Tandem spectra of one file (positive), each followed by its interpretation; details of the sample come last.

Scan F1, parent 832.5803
146.954 = 934
184.050 = 10000
185.052 = 960
627.544 = 762
647.489 = 710
649.507 = 1057
650.512 = 1370
773.506 = 1024 (C43H75NaO8P+)
830.554 = 813
832.578 = 2222 (C46H84NNaO8P+ precursor)
Annotation: A weak lead: PC O-38:5;O, C46H84NO8P, [M+Na]+. Observed at 390 s.

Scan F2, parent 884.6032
82.903 = 824
184.050 = 7124
262.234 = 862
283.014 = 811
289.190 = 798
305.964 = 2561
307.065 = 786
364.278 = 849 (C26H36O+•)
881.713 = 811
884.603 = 10000 (C46H87NNaO13+ precursor)
Annotation: Likely the lipid Hex2Cer 34:1;O2 (C46H87NO13, [M+Na]+). This ion alone may not settle the call. Observed at 402 s.

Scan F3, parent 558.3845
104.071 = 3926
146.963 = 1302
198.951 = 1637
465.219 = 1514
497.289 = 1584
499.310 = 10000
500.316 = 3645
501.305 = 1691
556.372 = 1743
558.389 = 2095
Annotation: Mass differences fit C3H9N to 499.310. Low-mass fragments fit 104.071 C4H10NO2+. Observed at 364 s.

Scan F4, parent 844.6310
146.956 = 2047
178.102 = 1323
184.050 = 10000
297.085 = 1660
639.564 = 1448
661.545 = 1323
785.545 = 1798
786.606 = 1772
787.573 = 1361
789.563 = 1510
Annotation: Not annotated. Observed at 437 s.

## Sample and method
Organism or sample type: Homo sapiens
Acquired on: maXis
Method: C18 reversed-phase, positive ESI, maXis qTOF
Material: sputum
Study: Cross Sectional CF Sputum Samples
Keywords: cystic fibrosis, sputum
MassIVE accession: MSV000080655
